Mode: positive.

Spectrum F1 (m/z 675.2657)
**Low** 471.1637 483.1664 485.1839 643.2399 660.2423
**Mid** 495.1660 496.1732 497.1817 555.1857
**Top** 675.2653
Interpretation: Mass differences fit CH4O to 643.2399. Collision energy 27.5.

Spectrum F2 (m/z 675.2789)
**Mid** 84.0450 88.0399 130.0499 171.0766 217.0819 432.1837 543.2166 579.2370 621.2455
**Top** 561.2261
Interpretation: Small ions: 171.0766 C7H11N2O3+, 130.0499 C5H8NO3+, 88.0399 C3H6NO2+, 84.0450 C4H6NO+. Often a marker: 84.0450 (glutamate or glutamine fragment); isomers are possible. Collision energy 27.5.

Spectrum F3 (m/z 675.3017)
**Mid** 138.0913 [C8H12NO+] 279.1130 [C17H15N2O2+] 327.1331 335.1018 355.1288 [C19H19N2O5+] 521.2106
**High** 367.1284 [C20H19N2O5+] 552.2336 [C29H34N3O8+ (loss of C7H9NO)]
**Top** 339.1336 [C19H19N2O4+] 520.2073 [C28H30N3O7+ (loss of C8H13NO2)]
Interpretation: C36H43N4O9+; most likely C36H42N4O9 as [M+H]+. No structure assigned. (p = 0.81). Collision energy 27.5.

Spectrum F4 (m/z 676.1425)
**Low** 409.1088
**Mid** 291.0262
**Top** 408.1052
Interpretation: Formula candidates: C32H31KNO13+ 0.14. Collision energy 27.5.

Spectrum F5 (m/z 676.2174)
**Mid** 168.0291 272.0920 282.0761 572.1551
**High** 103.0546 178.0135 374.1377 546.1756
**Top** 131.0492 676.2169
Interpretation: Formula candidates: C39H34NO10+ 0.55. If right, neutral C39H33NO10, [M+H]+. Assuming C39H34NO10+: peaks explained: 572.1551 C31H26NO10+, 546.1756 C30H28NO9+, 282.0761 C16H12NO4+, 272.0920 C15H14NO4+, 168.0291 C7H6NO4+, 131.0492 C9H7O+, 103.0546 C8H7+. Collision energy 27.5.

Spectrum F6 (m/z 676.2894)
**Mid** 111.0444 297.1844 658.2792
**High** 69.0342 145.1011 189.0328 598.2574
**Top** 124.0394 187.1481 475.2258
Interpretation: Mass differences fit H2O to 658.2792. Small ions: 145.1011 C11H13+, 124.0394 C6H6NO2+, 111.0444 C6H7O2+. Collision energy 27.5.

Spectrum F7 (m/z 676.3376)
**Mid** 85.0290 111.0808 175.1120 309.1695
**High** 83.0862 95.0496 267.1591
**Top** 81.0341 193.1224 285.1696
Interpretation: Formula candidates: C28H54NO17+ 0.55; C32H54NO12S+ 0.13. Assuming C28H54NO17+: main product ions: 309.1695 C17H25O5+, 285.1696 C15H25O5+, 267.1591 C15H23O4+, 193.1224 C12H17O2+, 175.1120 C12H15O+, 111.0808 C7H11O+, 95.0496 C6H7O+, 85.0290 C4H5O2+, 83.0862 C6H11+, 81.0341 C5H5O+. Collision energy 27.5.

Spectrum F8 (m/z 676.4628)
**Low** 57.0707 [C4H9+] 85.1017 [C6H13+] 89.0602 [C4H9O2+] 121.0650 247.2056
**Mid** 71.0863 [C5H11+] 105.0702 [C8H9+] 291.2312 676.4626 [C35H66NO11+ (precursor)]
**Top** 87.0446 [C4H7O2+]
Interpretation: [M+NH4]+ of C35H62O11; best candidate, uncertain: CCCCCCCCCc1ccc(OCCOCCOCCOCCOCCOCCOCCOCCOCCOC(C)=O)cc1. (p = 0.61). Collision energy 27.5.
Possible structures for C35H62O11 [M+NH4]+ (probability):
CCCCCCCCCc1ccc(OCCOCCOCCOCCOCCOCCOCCOCCOCCOC(C)=O)cc1 (0.61)
not listed (0.39)

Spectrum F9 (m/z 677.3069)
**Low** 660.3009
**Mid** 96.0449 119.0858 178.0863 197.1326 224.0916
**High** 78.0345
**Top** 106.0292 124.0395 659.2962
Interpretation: Mass differences fit H2O to 659.2962. Small ions: 124.0395 C6H6NO2+, 119.0858 C9H11+, 96.0449 C5H6NO+. Collision energy 27.5.

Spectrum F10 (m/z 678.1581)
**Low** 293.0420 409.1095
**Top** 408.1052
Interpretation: Formula candidates: C35H29NNaO12+ 0.52. If right, neutral C35H29NO12, [M+Na]+. Assuming C35H29NNaO12+: fragment formulas: 408.1052 C20H19NNaO7+, 293.0420 C15H10NaO5+. Collision energy 27.5.

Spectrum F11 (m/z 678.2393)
**Low** 69.0343 [C4H5O+] 97.0289 [C5H5O2+] 127.0392 145.0496 516.1863 [C26H30NO10+ (loss of C6H10O5)]
**Mid** 85.0290 [C4H5O2+] 354.1335 [C20H20NO5+]
**Top** 96.0449 [C5H6NO+]
Interpretation: C32H40NO15+; most likely C32H39NO15 as [M+H]+. No structure assigned. (p = 0.75). Collision energy 27.5.

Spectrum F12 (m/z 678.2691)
**Low** 105.0701 [C8H9+] 133.0858 311.1635
**Mid** 80.0501 [C5H6N+] 89.0602 95.0495 [C6H7O+] 96.0448 [C5H6NO+] 105.0338 [C7H5O+] 678.2685 [C40H40NO9+ (precursor)]
**Top** 124.0393 [C6H6NO2+]
Interpretation: Tentative composition C40H40NO9+. (p = 0.58). Collision energy 27.5.

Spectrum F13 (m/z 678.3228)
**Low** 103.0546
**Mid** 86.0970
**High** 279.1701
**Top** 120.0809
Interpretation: Small ions: 120.0809 C8H10N+, 86.0970 C5H12N+. Often a marker: 120.0809 (phenylalanine immonium); isomers are possible. Collision energy 27.5.

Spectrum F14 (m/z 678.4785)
**Mid** 247.2056 [C17H27O+]
**High** 57.0707 [C4H9+] 71.0863 [C5H11+] 85.1018 [C6H13+] 87.0446 [C4H7O2+] 121.0650 [C8H9O+] 177.1123 [C8H17O4+] 291.2316 [C19H31O2+]
**Top** 89.0603 [C4H9O2+] 133.0860 [C6H13O3+]
Interpretation: Tentatively CCCCCCCCCc1ccc(OCCOCCOCCOCCOCCOCCOCCOCCOCCOCCO)cc1 or a related isomer (C35H64O11, [M+NH4]+). (p = 0.52). Collision energy 27.5.
Possible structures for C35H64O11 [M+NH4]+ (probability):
CCCCCCCCCc1ccc(OCCOCCOCCOCCOCCOCCOCCOCCOCCOCCO)cc1 (0.17)
CCCCCCC(C)(C)c1ccc(OCCOCCOCCOCCOCCOCCOCCOCCOCCOCCO)cc1 (0.14)
CC(C)CC(C)CC(C)c1ccc(OCCOCCOCCOCCOCCOCCOCCOCCOCCOCCO)cc1 (0.06)
not listed (0.63)

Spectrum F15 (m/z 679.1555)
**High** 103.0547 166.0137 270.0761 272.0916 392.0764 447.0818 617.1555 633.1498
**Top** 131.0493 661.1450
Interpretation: Formula candidates: C36H27N2O12+ 0.77. If right, neutral C36H26N2O12, [M+H]+. Assuming C36H27N2O12+: peaks explained: 661.1450 C36H25N2O11+, 633.1498 C35H25N2O10+, 617.1555 C35H25N2O9+, 447.0818 C23H15N2O8+, 392.0764 C21H14NO7+, 272.0916 C15H14NO4+, 270.0761 C15H12NO4+, 166.0137 C7H4NO4+, 131.0493 C9H7O+, 103.0547 C8H7+. Mass differences fit H2O to 661.1450, CH2O2 to 633.1498. Collision energy 27.5.

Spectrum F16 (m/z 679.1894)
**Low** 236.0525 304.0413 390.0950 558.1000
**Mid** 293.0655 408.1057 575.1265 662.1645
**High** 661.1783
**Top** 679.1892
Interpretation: Formula candidates: C32H31N4O13+ 0.36; C33H35N4O8S2+ 0.33. Mass differences fit NH3 to 662.1645, H2O to 661.1783. Collision energy 27.5.

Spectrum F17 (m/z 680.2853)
**Low** 80.0501 [C5H6N+] 95.0497 96.0449 313.1798
**Mid** 105.0339 [C7H5O+]
**Top** 124.0394 [C6H6NO2+]
Interpretation: Tentatively CC1=CCC(OC(=O)c2ccccc2)C2C1(C)C(OC(=O)c1cccnc1)C(OC(=O)c1ccccc1)C1(C)OC3(CCC21C)COC(=O)C3 or a related isomer (C40H41NO9, [M+H]+). (p = 0.50). Collision energy 27.5.
Possible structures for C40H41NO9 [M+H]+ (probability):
CC1=CCC(OC(=O)c2ccccc2)C2C1(C)C(OC(=O)c1cccnc1)C(OC(=O)c1ccccc1)C1(C)OC3(CCC21C)COC(=O)C3 (0.22)
not listed (0.78)

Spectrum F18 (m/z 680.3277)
**Mid** 85.0290 [C4H5O2+] 100.1125 [C6H14N+] 177.0547 [C10H9O3+] 281.1903 [C20H25O+] 299.2000 [C20H27O2+] 328.1905 [C20H26NO3+] 440.2427 [C26H34NO5+]
**High** 69.0342 [C4H5O+] 113.0600 [C6H9O2+]
**Top** 124.0394 [C6H6NO2+]
Interpretation: Tentative composition C34H50NO13+. (p = 0.89). Collision energy 27.5.

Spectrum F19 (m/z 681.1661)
**Low** 272.0634
**Mid** 433.1126 [C21H21O10+]
**Top** 271.0598 [C15H11O5+]
Interpretation: Tentatively O=C(O)CC(=O)OCC1OC(Oc2ccc(-c3cc(=O)c4c(O)cc(OC5OC(CO)C(O)C(O)C5O)cc4o3)cc2)C(O)C(O)C1O or a related isomer (C30H32O18, [M+H]+). (p = 0.52). Collision energy 27.5.

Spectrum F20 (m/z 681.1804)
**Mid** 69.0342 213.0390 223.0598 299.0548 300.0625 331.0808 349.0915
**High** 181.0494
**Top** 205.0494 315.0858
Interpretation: Formula candidates: C34H33O15+ 0.58. If right, neutral C34H32O15, [M+H]+. Assuming C34H33O15+: peaks explained: 349.0915 C17H17O8+, 331.0808 C17H15O7+, 315.0858 C17H15O6+, 299.0548 C16H11O6+, 223.0598 C11H11O5+, 213.0390 C9H9O6+, 205.0494 C11H9O4+, 181.0494 C9H9O4+, 69.0342 C4H5O+. Collision energy 27.5.

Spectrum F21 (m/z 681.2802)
**Mid** 78.0344 [C5H4N+] 96.0448 [C5H6NO+] 105.0339 [C7H5O+] 105.0702 [C8H9+] 119.0857 [C9H11+] 313.1793 [C20H25O3+] 436.2121 [C26H30NO5+]
**High** 106.0291 [C6H4NO+] 681.2800 [C39H41N2O9+ (precursor)]
**Top** 124.0394 [C6H6NO2+]
Interpretation: Tentatively CC1=CCC(OC(=O)c2ccccc2)C2C1(C)C(OC(=O)c1cccnc1)C(OC(=O)c1cccnc1)C1(C)OC3(CCC21C)COC(=O)C3 or a related isomer (C39H40N2O9, [M+H]+). (p = 0.50). Collision energy 27.5.
Possible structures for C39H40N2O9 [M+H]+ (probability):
CC1=CCC(OC(=O)c2ccccc2)C2C1(C)C(OC(=O)c1cccnc1)C(OC(=O)c1cccnc1)C1(C)OC3(CCC21C)COC(=O)C3 (0.07)
CC1=CCC(OC(=O)c2cccnc2)C2C1(C)C(OC(=O)c1cccnc1)C(OC(=O)c1ccccc1)C1(C)OC3(CCC21C)COC(=O)C3 (0.05)
CC1=CCCC2C1(C)C(OC(=O)c1cccnc1)C(OC(=O)c1ccccc1)C1(C)OC3(COC(=O)C3)CC(OC(=O)c3cccnc3)C21C (0.04)
not listed (0.84)

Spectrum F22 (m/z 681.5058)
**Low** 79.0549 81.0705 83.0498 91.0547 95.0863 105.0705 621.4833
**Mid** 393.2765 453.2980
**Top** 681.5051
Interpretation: Formula candidates: C38H69N2O8+ 0.22. Small ions: 105.0705 C8H9+, 91.0547 C7H7+, 83.0498 C5H7O+, 81.0705 C6H9+, 79.0549 C6H7+. Often a marker: 91.0547 (benzyl or tropylium); isomers are possible. Collision energy 27.5.

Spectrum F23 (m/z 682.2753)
**Mid** 78.0345 [C5H4N+] 80.0501 [C5H6N+] 96.0449 [C5H6NO+] 119.0857 [C9H11+] 197.1324 [C15H17+] 313.1794 [C20H25O3+]
**High** 106.0291 [C6H4NO+] 559.2433 [C32H35N2O7+ (loss of C6H5NO2)] 682.2751 [C38H40N3O9+ (precursor)]
**Top** 124.0394 [C6H6NO2+]
Interpretation: Tentatively CC1=CCC(OC(=O)c2cccnc2)C2C1(C)C(OC(=O)c1cccnc1)C(OC(=O)c1cccnc1)C1(C)OC3(CCC21C)COC(=O)C3 or a related isomer (C38H39N3O9, [M+H]+). (p = 0.50). Collision energy 27.5.
Possible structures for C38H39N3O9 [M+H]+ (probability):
CC1=CCC(OC(=O)c2cccnc2)C2C1(C)C(OC(=O)c1cccnc1)C(OC(=O)c1cccnc1)C1(C)OC3(CCC21C)COC(=O)C3 (0.10)
6,7-Di-O-nicotinoylscutebarbatine G, (rel), CC1=CCCC2C1(C)C(OC(=O)c1cccnc1)C(OC(=O)c1cccnc1)C1(C)OC3(COC(=O)C3)CC(OC(=O)c3cccnc3)C21C (0.09)
not listed (0.81)

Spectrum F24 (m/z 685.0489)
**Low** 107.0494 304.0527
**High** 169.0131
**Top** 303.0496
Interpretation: Formula candidates: C24H22NaO22+ 0.38; C30H21O17S+ 0.09. Collision energy 27.5.

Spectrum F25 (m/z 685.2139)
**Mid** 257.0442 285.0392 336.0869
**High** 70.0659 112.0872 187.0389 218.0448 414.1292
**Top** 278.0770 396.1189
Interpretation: Small ions: 112.0872 C5H10N3+. Collision energy 27.5.

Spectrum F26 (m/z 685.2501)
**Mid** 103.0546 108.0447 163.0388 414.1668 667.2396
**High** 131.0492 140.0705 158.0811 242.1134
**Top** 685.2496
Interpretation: Formula candidates: C36H37N4O10+ 0.30. Mass differences fit H2O to 667.2396. Small ions: 158.0811 C7H12NO3+, 140.0705 C7H10NO2+, 108.0447 C6H6NO+, 103.0546 C8H7+. Collision energy 27.5.

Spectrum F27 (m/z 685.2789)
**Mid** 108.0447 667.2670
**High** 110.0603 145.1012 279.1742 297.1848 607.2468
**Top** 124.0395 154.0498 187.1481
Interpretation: Formula candidates: C24H50N2O18P+ 0.08. Small ions: 154.0498 C7H8NO3+, 145.1012 C11H13+, 124.0395 C6H6NO2+, 110.0603 C6H8NO+, 108.0447 C6H6NO+. Collision energy 27.5.

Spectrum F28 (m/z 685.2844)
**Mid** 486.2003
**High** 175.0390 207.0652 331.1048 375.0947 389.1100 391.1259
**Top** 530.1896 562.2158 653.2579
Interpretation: Mass differences fit CH4O to 653.2579. Collision energy 27.5.

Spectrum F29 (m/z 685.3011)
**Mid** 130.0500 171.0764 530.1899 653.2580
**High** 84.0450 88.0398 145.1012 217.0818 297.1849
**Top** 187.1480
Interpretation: Small ions: 171.0764 C7H11N2O3+, 145.1012 C11H13+, 130.0500 C5H8NO3+, 88.0398 C3H6NO2+, 84.0450 C4H6NO+. Often a marker: 84.0450 (glutamate or glutamine fragment); isomers are possible. Collision energy 27.5.

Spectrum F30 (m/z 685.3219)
**Mid** 69.0343 [C4H5O+] 91.0547 [C7H7+] 105.0702 [C8H9+] 219.0651 [C12H11O4+] 369.1180 [C17H21O9+] 530.1887
**High** 119.0493 [C8H7O+] 147.0439 [C9H7O2+] 175.0389 [C10H7O3+]
**Top** 207.0651 [C11H11O4+]
Interpretation: Tentative composition C37H49O12+. (p = 0.84). Collision energy 27.5.

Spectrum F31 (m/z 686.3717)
**Mid** 89.0602 [C4H9O2+] 139.0153 405.0596 406.0604 [C10H12N7O11+]
**High** 127.0155 147.1014 [C7H15O3+] 197.0573 [C9H5N6+]
**Top** 59.0500 [C3H7O+] 103.0757 [C5H11O2+] 153.0310
Interpretation: Tentative composition C30H52N7O11+. The call may need more than this one scan. (p = 0.69). Collision energy 27.5.

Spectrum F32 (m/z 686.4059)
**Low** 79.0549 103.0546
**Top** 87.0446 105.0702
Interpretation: Formula candidates: C42H56NO7+ 0.46. Small ions: 105.0702 C8H9+, 87.0446 C4H7O2+. Collision energy 27.5.

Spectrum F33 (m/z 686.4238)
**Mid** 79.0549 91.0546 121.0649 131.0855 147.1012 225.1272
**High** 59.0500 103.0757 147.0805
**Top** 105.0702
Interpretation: Small ions: 131.0855 C10H11+, 121.0649 C8H9O+, 105.0702 C8H9+, 103.0757 C5H11O2+, 91.0546 C7H7+. Collision energy 27.5.

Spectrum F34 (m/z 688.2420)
**Mid** 103.0546 [C8H7+] 163.0753 [C10H11O2+] 181.0495 [C9H9O4+] 193.0318 [C10H9O2S+] 263.0915 [C14H15O5+]
**High** 131.0492 [C9H7O+] 387.1437 [C21H23O7+]
**Top** 137.0597 [C8H9O2+] 151.0390 [C8H7O3+] 191.0702 [C11H11O3+]
Interpretation: Tentative composition C34H42NO12S+. (p = 0.53). Collision energy 27.5.

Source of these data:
Study organism: Scutellaria barbata
MS platform: Q Exactive
Study: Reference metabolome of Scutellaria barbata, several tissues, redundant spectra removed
